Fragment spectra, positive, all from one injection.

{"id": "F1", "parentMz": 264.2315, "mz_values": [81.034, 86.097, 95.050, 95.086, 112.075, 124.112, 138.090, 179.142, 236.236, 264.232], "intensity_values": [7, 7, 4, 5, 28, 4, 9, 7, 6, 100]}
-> Tentatively the lipid FA 12:2 amide of piperidine (C17H29NO, [M+H]+). A better scan would help confirm this. Estimated probability 0.57. It comes off at 7.9 min.
Peaks:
  264.232 = C17H30NO+ (precursor)
  236.236 = C16H30N+ (CO lost)
  179.142 = C12H19O+ (C5H11N lost)
  138.090 = C8H12NO+
  124.112 = C8H14N+
  112.075 = C6H10NO+
  95.086 = C7H11+
  95.050 = C6H7O+

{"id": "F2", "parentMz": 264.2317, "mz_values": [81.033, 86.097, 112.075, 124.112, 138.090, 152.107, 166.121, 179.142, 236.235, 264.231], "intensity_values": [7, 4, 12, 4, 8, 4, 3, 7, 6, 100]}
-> Tentatively the lipid FA 12:2 amide of piperidine (C17H29NO, [M+H]+). Estimated probability 0.73. It comes off at 7.9 min.
Peaks:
  264.231 = C17H30NO+ (precursor)
  236.235 = C16H30N+ (CO lost)
  179.142 = C12H19O+ (C5H11N lost)
  166.121 = C10H16NO+ (C7H14 lost)
  152.107 = C9H14NO+
  138.090 = C8H12NO+
  124.112 = C8H14N+
  112.075 = C6H10NO+
  86.097 = C5H12N+
  81.033 = C5H5O+

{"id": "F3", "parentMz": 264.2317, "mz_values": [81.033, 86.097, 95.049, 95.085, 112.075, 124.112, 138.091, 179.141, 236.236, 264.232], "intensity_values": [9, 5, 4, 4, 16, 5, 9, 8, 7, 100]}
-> Tentatively the lipid FA 12:2 amide of piperidine (C17H29NO, [M+H]+). Estimated probability 0.74. It comes off at 7.9 min.
Peaks:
  264.232 = C17H30NO+ (precursor)
  236.236 = C16H30N+ (CO lost)
  179.141 = C12H19O+ (C5H11N lost)
  138.091 = C8H12NO+
  124.112 = C8H14N+
  112.075 = C6H10NO+
  95.085 = C7H11+
  95.049 = C6H7O+
  86.097 = C5H12N+
  81.033 = C5H5O+

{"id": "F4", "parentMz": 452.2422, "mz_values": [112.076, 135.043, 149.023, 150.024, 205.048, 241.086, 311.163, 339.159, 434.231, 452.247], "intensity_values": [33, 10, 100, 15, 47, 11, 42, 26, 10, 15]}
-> Ion formula probably C27H34NO5+. A better scan would help confirm this. Estimated probability 0.81. It comes off at 8.0 min.
Peaks:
  434.231 = C27H32NO4+ (H2O lost)
  339.159 = C21H23O4+
  311.163 = C20H23O3+
  241.086 = C18H11N+•
  205.048 = C11H9O4+
  149.023 = C8H5O3+
  112.076 = C6H10NO+

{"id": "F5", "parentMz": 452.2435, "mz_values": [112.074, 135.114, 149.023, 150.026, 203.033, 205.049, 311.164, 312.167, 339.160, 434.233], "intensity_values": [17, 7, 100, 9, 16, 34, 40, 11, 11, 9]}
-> Ion formula probably C27H34NO5+. A better scan would help confirm this. Estimated probability 0.78. It comes off at 8.0 min.
Peaks:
  434.233 = C27H32NO4+ (H2O lost)
  339.160 = C24H21NO+•
  311.164 = C20H23O3+
  205.049 = C11H9O4+
  203.033 = C11H7O4+
  149.023 = C8H5O3+

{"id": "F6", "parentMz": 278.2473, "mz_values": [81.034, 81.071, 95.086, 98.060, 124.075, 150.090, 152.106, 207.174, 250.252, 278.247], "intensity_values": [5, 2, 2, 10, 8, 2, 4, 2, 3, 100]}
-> Tentatively the lipid FA 14:2 amide of pyrrolidine (C18H31NO, [M+H]+). Estimated probability 0.56. It comes off at 8.2 min.
Peaks:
  278.247 = C18H32NO+ (precursor)
  250.252 = C17H32N+ (CO lost)
  207.174 = C14H23O+ (C4H9N lost)
  152.106 = C9H14NO+
  150.090 = C9H12NO+
  124.075 = C7H10NO+
  98.060 = C5H8NO+
  95.086 = C7H11+
  81.034 = C5H5O+

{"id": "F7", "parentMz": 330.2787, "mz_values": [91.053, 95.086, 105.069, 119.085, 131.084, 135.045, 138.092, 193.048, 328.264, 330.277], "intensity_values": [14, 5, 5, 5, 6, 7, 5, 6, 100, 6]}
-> Small ions: 119.085 C9H11+, 105.069 C8H9+, 95.086 C7H11+, 91.053 C7H7+. It comes off at 8.3 min.

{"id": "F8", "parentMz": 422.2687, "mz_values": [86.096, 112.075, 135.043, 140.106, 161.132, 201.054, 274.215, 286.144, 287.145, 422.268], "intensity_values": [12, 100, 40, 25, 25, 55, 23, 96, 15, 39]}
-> Ion formula probably C27H36NO3+. Estimated probability 0.59. It comes off at 8.4 min.
Peaks:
  422.268 = C27H36NO3+ (precursor)
  286.144 = C17H20NO3+
  274.215 = C18H28NO+
  201.054 = C12H9O3+
  161.132 = C12H17+
  140.106 = C8H14NO+
  112.075 = C6H10NO+
  86.096 = C5H12N+

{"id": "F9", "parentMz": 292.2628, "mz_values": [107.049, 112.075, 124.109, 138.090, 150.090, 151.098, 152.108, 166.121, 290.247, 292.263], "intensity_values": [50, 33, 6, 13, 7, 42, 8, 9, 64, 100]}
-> C19H34NO+; most likely C19H33NO as [M+H]+. No structure assigned. Estimated probability 0.87. It comes off at 8.4 min.
Peaks:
  292.263 = C19H34NO+ (precursor)
  166.121 = C10H16NO+
  151.098 = C9H13NO+•
  112.075 = C6H10NO+
  107.049 = C7H7O+

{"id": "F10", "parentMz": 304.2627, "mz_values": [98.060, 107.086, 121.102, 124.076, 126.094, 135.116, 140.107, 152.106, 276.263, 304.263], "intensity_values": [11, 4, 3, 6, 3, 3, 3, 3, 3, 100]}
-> Tentatively the lipid FA 16:3 amide of pyrrolidine (C20H33NO, [M+H]+). Estimated probability 0.52. It comes off at 8.4 min.
Peaks:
  304.263 = C20H34NO+ (precursor)
  152.106 = C9H14NO+
  140.107 = C8H14NO+
  135.116 = C10H15+
  124.076 = C7H10NO+
  107.086 = C8H11+
  98.060 = C5H8NO+

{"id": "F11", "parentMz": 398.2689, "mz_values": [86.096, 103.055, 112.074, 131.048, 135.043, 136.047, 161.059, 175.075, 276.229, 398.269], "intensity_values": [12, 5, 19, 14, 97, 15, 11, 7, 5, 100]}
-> [M+H]+ of C25H35NO3; a weak lead is O=C(C=CCCCCCCCCC=Cc1ccc2c(c1)OCO2)N1CCCCC1 or something close to it. Estimated probability 0.54. It comes off at 8.4 min.
Peaks:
  398.269 = C25H36NO3+ (precursor)
  175.075 = C11H11O2+
  161.059 = C10H9O2+
  131.048 = C9H7O+
  112.074 = C6H10NO+
  86.096 = C5H12N+
Candidates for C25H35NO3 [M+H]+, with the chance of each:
  O=C(C=CCCCCCCCCC=Cc1ccc2c(c1)OCO2)N1CCCCC1 54%
  not listed 46%

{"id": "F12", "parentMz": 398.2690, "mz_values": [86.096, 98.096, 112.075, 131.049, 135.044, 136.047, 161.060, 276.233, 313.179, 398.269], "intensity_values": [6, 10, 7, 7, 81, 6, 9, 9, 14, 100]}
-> [M+H]+ of C25H35NO3; a weak lead is O=C(C=CCCCCCCCCC=Cc1ccc2c(c1)OCO2)N1CCCCC1 or something close to it. Estimated probability 0.56. It comes off at 8.5 min.
Peaks:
  398.269 = C25H36NO3+ (precursor)
  313.179 = C20H25O3+ (C5H11N lost)
  161.060 = C10H9O2+
  131.049 = C9H7O+
  112.075 = C6H10NO+
  98.096 = C6H12N+
  86.096 = C5H12N+
Candidates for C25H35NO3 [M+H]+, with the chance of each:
  O=C(C=CCCCCCCCCC=Cc1ccc2c(c1)OCO2)N1CCCCC1 56%
  not listed 44%

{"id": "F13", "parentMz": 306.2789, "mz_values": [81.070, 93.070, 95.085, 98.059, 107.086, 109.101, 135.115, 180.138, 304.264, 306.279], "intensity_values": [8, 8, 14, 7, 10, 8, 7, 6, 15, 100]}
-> The ion is C20H36NO+. Estimated probability 1.00. It comes off at 8.5 min.
Peaks:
  306.279 = C20H36NO+ (precursor)
  180.138 = C11H18NO+
  109.101 = C8H13+
  107.086 = C8H11+
  98.059 = C5H8NO+
  95.085 = C7H11+
  93.070 = C7H9+
  81.070 = C6H9+

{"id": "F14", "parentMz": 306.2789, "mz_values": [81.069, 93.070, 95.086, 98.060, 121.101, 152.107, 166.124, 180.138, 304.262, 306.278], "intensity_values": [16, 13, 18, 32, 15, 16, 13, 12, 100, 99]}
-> The ion is C20H36NO+. Estimated probability 1.00. It comes off at 8.5 min.
Peaks:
  306.278 = C20H36NO+ (precursor)
  152.107 = C9H14NO+
  121.101 = C9H13+
  98.060 = C5H8NO+
  95.086 = C7H11+
  93.070 = C7H9+
  81.069 = C6H9+

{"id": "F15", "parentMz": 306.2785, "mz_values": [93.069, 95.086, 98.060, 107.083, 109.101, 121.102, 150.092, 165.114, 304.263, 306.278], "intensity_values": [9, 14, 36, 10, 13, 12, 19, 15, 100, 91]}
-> The ion is C20H36NO+. A better scan would help confirm this. It comes off at 8.5 min.

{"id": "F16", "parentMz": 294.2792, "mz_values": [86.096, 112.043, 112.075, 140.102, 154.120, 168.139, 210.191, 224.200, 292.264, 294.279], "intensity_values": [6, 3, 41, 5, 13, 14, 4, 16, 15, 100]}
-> Small ions: 112.075 C6H10NO+, 86.096 C5H12N+. Possible markers: 86.096 (leucine or isoleucine immonium). It comes off at 8.6 min.

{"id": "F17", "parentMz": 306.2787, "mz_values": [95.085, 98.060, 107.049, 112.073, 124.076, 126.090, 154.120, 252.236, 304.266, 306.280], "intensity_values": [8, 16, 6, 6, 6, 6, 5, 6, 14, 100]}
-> The ion is C20H36NO+. It comes off at 8.7 min.

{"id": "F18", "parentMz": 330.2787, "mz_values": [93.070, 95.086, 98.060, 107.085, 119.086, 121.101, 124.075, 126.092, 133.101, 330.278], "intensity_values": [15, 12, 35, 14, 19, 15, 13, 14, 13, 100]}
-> Tentatively the lipid FA 18:4 amide of pyrrolidine (C22H35NO, [M+H]+). Estimated probability 0.79. It comes off at 8.7 min.
Peaks:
  330.278 = C22H36NO+ (precursor)
  133.101 = C10H13+
  124.075 = C7H10NO+
  121.101 = C9H13+
  119.086 = C9H11+
  107.085 = C8H11+
  98.060 = C5H8NO+
  95.086 = C7H11+
  93.070 = C7H9+

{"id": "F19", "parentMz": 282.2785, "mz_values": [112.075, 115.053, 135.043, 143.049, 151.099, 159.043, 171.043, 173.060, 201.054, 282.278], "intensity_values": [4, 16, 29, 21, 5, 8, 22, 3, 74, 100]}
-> Ion formula probably C18H36NO+. The call may need more than this one scan. It comes off at 8.7 min.

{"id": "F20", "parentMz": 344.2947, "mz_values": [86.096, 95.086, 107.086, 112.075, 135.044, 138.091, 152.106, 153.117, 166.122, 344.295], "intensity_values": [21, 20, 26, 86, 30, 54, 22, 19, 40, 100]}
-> Likely the lipid FA 18:4 amide of piperidine (C23H37NO, [M+H]+). Estimated probability 0.71. It comes off at 8.8 min.
Peaks:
  344.295 = C23H38NO+ (precursor)
  166.122 = C10H16NO+
  152.106 = C9H14NO+
  138.091 = C8H12NO+
  112.075 = C6H10NO+
  107.086 = C8H11+
  95.086 = C7H11+
  86.096 = C5H12N+

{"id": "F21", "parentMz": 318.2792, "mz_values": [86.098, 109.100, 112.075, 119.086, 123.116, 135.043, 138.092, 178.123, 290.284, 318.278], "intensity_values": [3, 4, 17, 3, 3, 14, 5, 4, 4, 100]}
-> The ion is C21H36NO+. A better scan would help confirm this. It comes off at 8.8 min.

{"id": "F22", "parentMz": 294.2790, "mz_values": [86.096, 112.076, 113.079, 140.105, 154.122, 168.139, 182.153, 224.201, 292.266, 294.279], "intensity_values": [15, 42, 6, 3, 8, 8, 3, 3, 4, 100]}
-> Tentatively the lipid FA 14:1 amide of piperidine (C19H35NO, [M+H]+). Estimated probability 0.61. It comes off at 8.8 min.
Peaks:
  294.279 = C19H36NO+ (precursor)
  182.153 = C11H20NO+
  154.122 = C9H16NO+
  112.076 = C6H10NO+
  86.096 = C5H12N+

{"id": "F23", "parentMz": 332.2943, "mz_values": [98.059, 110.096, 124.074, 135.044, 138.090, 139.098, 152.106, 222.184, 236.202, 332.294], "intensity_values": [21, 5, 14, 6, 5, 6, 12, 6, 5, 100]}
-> Ion formula probably C22H38NO+. Estimated probability 0.83. It comes off at 8.9 min.
Peaks:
  332.294 = C22H38NO+ (precursor)
  222.184 = C14H24NO+
  152.106 = C9H14NO+
  138.090 = C8H12NO+
  124.074 = C7H10NO+
  110.096 = C7H12N+
  98.059 = C5H8NO+

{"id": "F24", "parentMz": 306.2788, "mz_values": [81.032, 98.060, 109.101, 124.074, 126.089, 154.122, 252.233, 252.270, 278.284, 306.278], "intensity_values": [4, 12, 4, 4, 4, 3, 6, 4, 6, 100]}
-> Tentatively the lipid FA 16:2 amide of pyrrolidine (C20H35NO, [M+H]+). Estimated probability 0.75. It comes off at 9.0 min.
Peaks:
  306.278 = C20H36NO+ (precursor)
  278.284 = C19H36N+ (CO lost)
  154.122 = C9H16NO+
  109.101 = C8H13+
  98.060 = C5H8NO+
  81.032 = C5H5O+

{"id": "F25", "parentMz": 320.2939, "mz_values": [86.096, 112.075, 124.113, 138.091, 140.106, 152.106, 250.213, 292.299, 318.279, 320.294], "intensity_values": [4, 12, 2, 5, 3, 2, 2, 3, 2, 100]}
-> Tentatively the lipid FA 16:2 amide of piperidine (C21H37NO, [M+H]+). Estimated probability 0.64. It comes off at 9.0 min.
Peaks:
  320.294 = C21H38NO+ (precursor)
  292.299 = C20H38N+ (CO lost)
  152.106 = C9H14NO+
  140.106 = C8H14NO+
  138.091 = C8H12NO+
  112.075 = C6H10NO+
  86.096 = C5H12N+

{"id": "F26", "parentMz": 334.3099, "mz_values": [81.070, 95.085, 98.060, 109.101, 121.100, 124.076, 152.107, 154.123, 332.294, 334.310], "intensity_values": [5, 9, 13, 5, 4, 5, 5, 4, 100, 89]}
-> The ion is C22H40NO+. It comes off at 9.1 min.

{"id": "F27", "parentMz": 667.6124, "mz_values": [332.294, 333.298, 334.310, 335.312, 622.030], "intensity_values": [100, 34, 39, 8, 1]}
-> Tentatively the lipid FA 18:3 amide of isobutylamine (C22H39NO, [2M+H]+). This ion alone may not settle the call. Estimated probability 0.56. It comes off at 9.1 min.
Peaks:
  334.310 = C22H40NO+
  332.294 = C22H38NO+

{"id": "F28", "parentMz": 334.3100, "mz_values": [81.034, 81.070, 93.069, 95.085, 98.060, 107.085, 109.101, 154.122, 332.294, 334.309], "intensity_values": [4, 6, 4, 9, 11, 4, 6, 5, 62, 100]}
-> The ion is C22H40NO+. It comes off at 9.2 min.

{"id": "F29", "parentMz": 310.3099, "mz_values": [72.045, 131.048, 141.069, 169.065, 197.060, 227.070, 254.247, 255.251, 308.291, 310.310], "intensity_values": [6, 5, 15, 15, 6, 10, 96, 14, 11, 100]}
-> C20H40NO+; most likely C20H39NO as [M+H]+. No structure assigned. Estimated probability 0.84. It comes off at 9.2 min.
Peaks:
  310.310 = C20H40NO+ (precursor)
  254.247 = C16H32NO+ (C4H8 lost)
  72.045 = C3H6NO+

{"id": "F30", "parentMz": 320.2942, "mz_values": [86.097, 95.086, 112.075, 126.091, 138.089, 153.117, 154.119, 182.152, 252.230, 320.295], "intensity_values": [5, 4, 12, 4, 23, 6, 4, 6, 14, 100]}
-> Ion formula probably C21H38NO+. Estimated probability 0.71. It comes off at 9.2 min.
Peaks:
  320.295 = C21H38NO+ (precursor)
  252.230 = C16H30NO+ (C5H8 lost)
  126.091 = C7H12NO+
  112.075 = C6H10NO+
  95.086 = C7H11+
  86.097 = C5H12N+
Candidates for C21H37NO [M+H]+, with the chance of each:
  CCCCCCC1=C(C(C)C)C2CC(C)CC(=O)N2CC(C)C1 11%
  2-heptadeca-1,3-dienyl-5,6-dihydro-4H-1,3-oxazine, CCCCCCCCCCCCCC=CC=CC1=NCCCO1 4%
  not listed 85%

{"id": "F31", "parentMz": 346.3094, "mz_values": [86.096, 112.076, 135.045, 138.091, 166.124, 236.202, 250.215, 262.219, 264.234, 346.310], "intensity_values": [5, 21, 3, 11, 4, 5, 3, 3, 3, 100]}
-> Tentatively the lipid FA 18:3 amide of piperidine (C23H39NO, [M+H]+). Estimated probability 0.76. It comes off at 9.2 min.
Peaks:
  346.310 = C23H40NO+ (precursor)
  250.215 = C16H28NO+ (C7H12 lost)
  138.091 = C8H12NO+
  112.076 = C6H10NO+
  86.096 = C5H12N+

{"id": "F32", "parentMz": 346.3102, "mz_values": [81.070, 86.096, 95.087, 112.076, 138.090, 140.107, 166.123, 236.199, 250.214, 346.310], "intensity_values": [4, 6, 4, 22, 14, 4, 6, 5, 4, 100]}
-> Tentatively the lipid FA 18:3 amide of piperidine (C23H39NO, [M+H]+). Estimated probability 0.75. It comes off at 9.2 min.
Peaks:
  346.310 = C23H40NO+ (precursor)
  236.199 = C15H26NO+
  140.107 = C8H14NO+
  138.090 = C8H12NO+
  112.076 = C6H10NO+
  86.096 = C5H12N+
  81.070 = C6H9+

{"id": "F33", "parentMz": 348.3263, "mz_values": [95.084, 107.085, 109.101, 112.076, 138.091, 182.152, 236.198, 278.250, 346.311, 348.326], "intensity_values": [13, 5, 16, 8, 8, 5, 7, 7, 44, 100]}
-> Ion formula probably C23H42NO+. A better scan would help confirm this. It comes off at 9.3 min.

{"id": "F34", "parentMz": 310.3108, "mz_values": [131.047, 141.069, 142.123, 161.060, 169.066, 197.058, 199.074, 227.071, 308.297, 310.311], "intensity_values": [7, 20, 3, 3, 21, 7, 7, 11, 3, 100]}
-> Unknown. It comes off at 9.4 min.

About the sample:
Source given for the study: food metagenome
Mass spectrometer: maXis
Preparation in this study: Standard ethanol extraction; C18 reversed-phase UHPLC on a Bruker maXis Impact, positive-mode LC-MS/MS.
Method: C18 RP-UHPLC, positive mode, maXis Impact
Extract: ethanol
Dataset: GFOP - Food - Plate10 complex condiments
Repository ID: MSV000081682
